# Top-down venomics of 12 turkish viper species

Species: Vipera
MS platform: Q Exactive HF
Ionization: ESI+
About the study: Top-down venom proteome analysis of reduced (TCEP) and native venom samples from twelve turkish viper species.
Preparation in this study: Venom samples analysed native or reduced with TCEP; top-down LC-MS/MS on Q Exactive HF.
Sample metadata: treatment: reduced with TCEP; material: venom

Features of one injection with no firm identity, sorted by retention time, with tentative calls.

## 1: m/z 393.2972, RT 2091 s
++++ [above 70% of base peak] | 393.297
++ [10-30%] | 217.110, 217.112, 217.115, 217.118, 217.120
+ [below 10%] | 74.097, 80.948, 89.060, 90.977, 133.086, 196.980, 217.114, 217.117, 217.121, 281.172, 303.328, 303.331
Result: Ion formula C22H42NaO4+; adduct and structure open. This scan alone may not settle the call.

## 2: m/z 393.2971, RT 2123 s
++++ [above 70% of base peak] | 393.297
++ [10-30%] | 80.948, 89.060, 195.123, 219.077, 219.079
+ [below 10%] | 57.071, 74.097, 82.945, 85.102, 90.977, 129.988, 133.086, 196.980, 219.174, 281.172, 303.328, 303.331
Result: Ion formula C22H42NaO4+; adduct and structure open. This scan alone may not settle the call.

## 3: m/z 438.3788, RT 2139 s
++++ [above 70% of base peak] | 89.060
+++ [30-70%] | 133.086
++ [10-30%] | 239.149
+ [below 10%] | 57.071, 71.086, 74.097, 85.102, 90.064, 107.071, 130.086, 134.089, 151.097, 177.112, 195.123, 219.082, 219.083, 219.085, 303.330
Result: Ion C23H52NO6+, likely [M+NH4]+ of C23H48O6; structure open. Likely class: Organooxygen compounds.
Candidates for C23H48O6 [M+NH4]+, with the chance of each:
  2-[2-[2-[2-(2-tridecoxyethoxy)ethoxy]ethoxy]ethoxy]ethanol, CCCCCCCCCCCCCOCCOCCOCCOCCOCCO 0.20
  CCCCCCCCCCCC(C)OCCOCCOCCOCCOCCO (in silico) 0.11
  none of these 0.69
Peak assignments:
  107.071 C4H11O3+
  151.097 C6H15O4+
  239.149 C10H23O6+

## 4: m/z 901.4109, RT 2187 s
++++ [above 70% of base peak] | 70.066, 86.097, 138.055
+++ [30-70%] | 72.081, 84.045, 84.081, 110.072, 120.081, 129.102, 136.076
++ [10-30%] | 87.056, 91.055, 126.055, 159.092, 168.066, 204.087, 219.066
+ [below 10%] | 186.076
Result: Fragments with one fitting formula: 168.066 C8H10NO3+, 159.092 C10H11N2+, 138.055 C7H8NO2+, 136.076 C8H10NO+, 126.055 C6H8NO2+, 120.081 C8H10N+, 110.072 C5H8N3+, 91.055 C7H7+, 87.056 C3H7N2O+, 86.097 C5H12N+. Possible markers: 136.076 (tyrosine immonium), 120.081 (phenylalanine immonium), 110.072 (histidine immonium).

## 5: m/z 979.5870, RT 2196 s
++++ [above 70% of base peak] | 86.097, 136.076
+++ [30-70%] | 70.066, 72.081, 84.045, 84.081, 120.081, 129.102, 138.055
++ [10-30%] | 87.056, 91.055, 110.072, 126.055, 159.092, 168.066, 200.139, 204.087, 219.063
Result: Fragments with one fitting formula: 168.066 C8H10NO3+, 159.092 C10H11N2+, 138.055 C7H8NO2+, 136.076 C8H10NO+, 126.055 C6H8NO2+, 120.081 C8H10N+, 110.072 C5H8N3+, 91.055 C7H7+. Possible markers: 136.076 (tyrosine immonium), 120.081 (phenylalanine immonium), 110.072 (histidine immonium).

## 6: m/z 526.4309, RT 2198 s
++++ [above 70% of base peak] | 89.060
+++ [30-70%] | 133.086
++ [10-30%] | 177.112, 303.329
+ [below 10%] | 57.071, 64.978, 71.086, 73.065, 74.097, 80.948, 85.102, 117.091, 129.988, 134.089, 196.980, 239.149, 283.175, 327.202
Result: Ion formula probably C27H60NO8+. Likely class: Organooxygen compounds.
Candidates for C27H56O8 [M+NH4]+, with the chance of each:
  CCCCCCCCCCCCCOCCOCCOCCOCCOCCOCCOCCO 0.12
  CC(C)CCCCCCCCCCOCCOCCOCCOCCOCCOCCOCCO 0.03
  CCCCCCCCCCCC(C)OCCOCCOCCOCCOCCOCCOCCO (in silico) 0.03
  none of these 0.82
Peak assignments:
  57.071 C4H9+
  71.086 C5H11+
  85.102 C6H13+

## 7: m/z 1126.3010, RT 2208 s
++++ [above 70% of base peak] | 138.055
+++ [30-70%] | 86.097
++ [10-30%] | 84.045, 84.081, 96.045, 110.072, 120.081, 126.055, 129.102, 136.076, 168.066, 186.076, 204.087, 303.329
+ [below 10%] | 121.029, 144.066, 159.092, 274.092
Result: Fragments with one fitting formula: 168.066 C8H10NO3+, 159.092 C10H11N2+, 144.066 C6H10NO3+, 138.055 C7H8NO2+, 136.076 C8H10NO+, 126.055 C6H8NO2+, 120.081 C8H10N+, 110.072 C5H8N3+, 96.045 C5H6NO+, 86.097 C5H12N+, 84.081 C5H10N+, 84.045 C4H6NO+. Possible markers: 136.076 (tyrosine immonium), 110.072 (histidine immonium), 86.097 (leucine or isoleucine immonium).

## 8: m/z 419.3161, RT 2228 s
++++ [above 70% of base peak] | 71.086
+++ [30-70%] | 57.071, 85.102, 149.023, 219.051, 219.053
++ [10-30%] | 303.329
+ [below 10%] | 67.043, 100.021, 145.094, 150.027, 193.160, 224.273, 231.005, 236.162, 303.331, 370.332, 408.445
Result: Ion C26H43O4+, likely [M+H]+ of C26H42O4; structure open. Likely class: Benzene and substituted derivatives. This scan alone may not settle the call.
Candidates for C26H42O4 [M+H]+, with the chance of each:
  Maxacalcitol, C=C1C(=CC=C2CCCC3(C)C2CCC3C(C)OCCC(C)(C)O)CC(O)CC1O 0.23
  Diisononyl phthalate, CC(C)CCCCCCOC(=O)c1ccccc1C(=O)OCCCCCCC(C)C 0.09
  bis(4,5-dimethylheptyl) benzene-1,2-dicarboxylate, CCC(C)C(C)CCCOC(=O)c1ccccc1C(=O)OCCCC(C)C(C)CC 0.06
  Octyl decyl phthalate, CCCCCCCCCCOC(=O)c1ccccc1C(=O)OCCCCCCCC 0.06
  bis(4,5,5-trimethylhexyl) benzene-1,2-dicarboxylate, CC(CCCOC(=O)c1ccccc1C(=O)OCCCC(C)C(C)(C)C)C(C)(C)C 0.05
  none of these 0.51
Peak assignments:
  57.071 C4H9+
  71.086 C5H11+
  85.102 C6H13+
  149.023 C8H5O3+

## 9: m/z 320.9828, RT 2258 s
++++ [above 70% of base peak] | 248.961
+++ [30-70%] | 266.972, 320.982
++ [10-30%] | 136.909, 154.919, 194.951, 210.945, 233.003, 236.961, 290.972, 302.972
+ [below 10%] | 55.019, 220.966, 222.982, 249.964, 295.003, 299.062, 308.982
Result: Likely inorganic or metal-containing ion.

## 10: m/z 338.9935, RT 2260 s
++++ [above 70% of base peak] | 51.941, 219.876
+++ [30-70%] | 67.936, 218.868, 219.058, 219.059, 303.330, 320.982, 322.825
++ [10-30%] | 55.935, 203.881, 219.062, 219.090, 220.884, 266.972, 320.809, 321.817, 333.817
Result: Likely inorganic or metal-containing ion.

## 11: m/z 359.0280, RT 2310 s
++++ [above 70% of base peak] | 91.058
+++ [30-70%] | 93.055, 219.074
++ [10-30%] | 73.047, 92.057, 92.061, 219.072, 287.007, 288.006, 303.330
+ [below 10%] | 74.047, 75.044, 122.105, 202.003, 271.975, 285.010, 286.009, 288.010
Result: Fragments with one fitting formula: 93.055 C3H9O3+, 75.044 C3H7O2+.

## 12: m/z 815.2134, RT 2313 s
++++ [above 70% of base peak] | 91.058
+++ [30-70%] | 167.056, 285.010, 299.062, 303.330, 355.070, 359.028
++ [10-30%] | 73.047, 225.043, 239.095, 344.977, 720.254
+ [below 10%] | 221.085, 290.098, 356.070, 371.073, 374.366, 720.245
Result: Likely siloxane background ion.

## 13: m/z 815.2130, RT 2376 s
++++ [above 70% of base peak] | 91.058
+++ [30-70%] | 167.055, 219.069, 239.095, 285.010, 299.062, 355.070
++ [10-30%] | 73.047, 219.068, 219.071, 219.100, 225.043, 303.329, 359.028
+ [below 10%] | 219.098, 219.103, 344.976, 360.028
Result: Likely siloxane background ion.
